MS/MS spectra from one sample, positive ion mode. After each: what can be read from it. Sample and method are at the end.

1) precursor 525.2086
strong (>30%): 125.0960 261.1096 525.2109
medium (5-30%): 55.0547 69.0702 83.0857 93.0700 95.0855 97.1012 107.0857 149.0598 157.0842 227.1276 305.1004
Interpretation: Likely formula C27H34O9 ([M+Na]+, ion C27H34NaO9+). Retention 5.9 min.
Assigned peaks: 525.2109 = C27H34NaO9+ (precursor) | 305.1004 = C14H18NaO6+ | 261.1096 = C13H18NaO4+ | 227.1276 = C12H19O4+ | 157.0842 = C6H14NaO3+ | 149.0598 = C9H9O2+ | 125.0960 = C8H13O+ | 107.0857 = C8H11+ | 97.1012 = C7H13+ | 95.0855 = C7H11+ | 93.0700 = C7H9+ | 83.0857 = C6H11+ | 69.0702 = C5H9+ | 55.0547 = C4H7+

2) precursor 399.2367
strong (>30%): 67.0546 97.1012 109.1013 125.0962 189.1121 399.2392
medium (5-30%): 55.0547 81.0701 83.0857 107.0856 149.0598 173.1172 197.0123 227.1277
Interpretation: Best ion formula, uncertain: C21H35O7+. Possibly formed in the source. Retention 5.9 min.
Assigned peaks: 399.2392 = C21H35O7+ (precursor) | 227.1277 = C12H19O4+ | 189.1121 = C9H17O4+ | 173.1172 = C9H17O3+ | 149.0598 = C9H9O2+ | 125.0962 = C8H13O+ | 109.1013 = C8H13+ | 107.0856 = C8H11+ | 97.1012 = C7H13+ | 83.0857 = C6H11+ | 81.0701 = C6H9+ | 67.0546 = C5H7+ | 55.0547 = C4H7+

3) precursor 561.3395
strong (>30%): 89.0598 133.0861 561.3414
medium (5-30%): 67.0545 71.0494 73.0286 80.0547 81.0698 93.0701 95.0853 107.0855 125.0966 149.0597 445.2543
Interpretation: Best ion formula, uncertain: C30H50NaO8+. This spectrum alone may not be enough to confirm it. Retention 5.9 min.
Assigned peaks: 561.3414 = C30H50NaO8+ (precursor) | 445.2543 = C24H38NaO6+ | 149.0597 = C9H9O2+ | 125.0966 = C8H13O+ | 107.0855 = C8H11+ | 95.0853 = C7H11+ | 93.0701 = C7H9+ | 81.0698 = C6H9+ | 73.0286 = C3H5O2+ | 71.0494 = C4H7O+ | 67.0545 = C5H7+

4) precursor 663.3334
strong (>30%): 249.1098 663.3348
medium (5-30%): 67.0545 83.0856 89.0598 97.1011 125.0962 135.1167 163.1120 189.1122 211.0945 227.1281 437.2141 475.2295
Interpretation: Fragments with one fitting formula: 163.1120 C11H15O+, 135.1167 C10H15+, 125.0962 C8H13O+, 97.1011 C7H13+, 89.0598 C4H9O2+, 83.0856 C6H11+, 67.0545 C5H7+. Candidate ion formulas, none certain: C33H52NaO12+ (score 0.25, explains 97%). Retention 6.0 min.

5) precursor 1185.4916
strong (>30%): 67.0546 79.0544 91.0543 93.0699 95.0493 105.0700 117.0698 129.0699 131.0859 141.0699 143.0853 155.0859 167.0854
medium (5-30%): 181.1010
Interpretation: Fragments with one fitting formula: 155.0859 C12H11+, 143.0853 C11H11+, 141.0699 C11H9+, 131.0859 C10H11+, 129.0699 C10H9+, 117.0698 C9H9+, 105.0700 C8H9+, 95.0493 C6H7O+, 93.0699 C7H9+, 91.0543 C7H7+, 79.0544 C6H7+, 67.0546 C5H7+. Often a marker: 91.0543 (benzyl or tropylium); isomers are possible. Retention 6.0 min.

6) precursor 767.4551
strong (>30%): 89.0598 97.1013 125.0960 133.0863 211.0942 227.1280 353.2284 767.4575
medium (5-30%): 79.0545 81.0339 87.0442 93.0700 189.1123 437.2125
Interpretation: Best ion formula, uncertain: C39H68NaO13+. This ion alone may not settle the call. Retention 6.0 min.
Assigned peaks: 767.4575 = C39H68NaO13+ (precursor) | 227.1280 = C12H19O4+ | 211.0942 = C9H16NaO4+ | 189.1123 = C9H17O4+ | 133.0863 = C6H13O3+ | 125.0960 = C8H13O+ | 97.1013 = C7H13+ | 93.0700 = C7H9+ | 89.0598 = C4H9O2+ | 87.0442 = C4H7O2+ | 81.0339 = C5H5O+ | 79.0545 = C6H7+

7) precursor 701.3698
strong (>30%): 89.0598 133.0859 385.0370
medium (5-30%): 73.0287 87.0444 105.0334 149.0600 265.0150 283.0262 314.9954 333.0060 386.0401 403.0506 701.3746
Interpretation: Fragments with one fitting formula: 133.0859 C6H13O3+, 89.0598 C4H9O2+, 87.0444 C4H7O2+, 73.0287 C3H5O2+. Often a marker: 133.0859 (polyethylene glycol unit), 89.0598 (polyethylene glycol unit); isomers are possible. Retention 6.0 min.

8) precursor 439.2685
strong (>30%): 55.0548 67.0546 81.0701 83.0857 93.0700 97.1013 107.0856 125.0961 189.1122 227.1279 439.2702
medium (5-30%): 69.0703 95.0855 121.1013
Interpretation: Best ion formula, uncertain: C24H39O7+. Retention 6.0 min.
Assigned peaks: 439.2702 = C24H39O7+ (precursor) | 227.1279 = C12H19O4+ | 189.1122 = C9H17O4+ | 125.0961 = C8H13O+ | 121.1013 = C9H13+ | 107.0856 = C8H11+ | 97.1013 = C7H13+ | 95.0855 = C7H11+ | 93.0700 = C7H9+ | 83.0857 = C6H11+ | 81.0701 = C6H9+ | 69.0703 = C5H9+ | 67.0546 = C5H7+ | 55.0548 = C4H7+

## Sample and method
Instrument: Q Exactive
Study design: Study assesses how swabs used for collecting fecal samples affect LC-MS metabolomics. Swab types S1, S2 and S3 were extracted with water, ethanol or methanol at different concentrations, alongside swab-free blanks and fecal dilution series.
Run type: blank
Method: C18 RP-UHPLC Q Exactive positive
Study: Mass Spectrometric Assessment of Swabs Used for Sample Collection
Keywords: Swab, metabolomics, GNPS, feces
Accession: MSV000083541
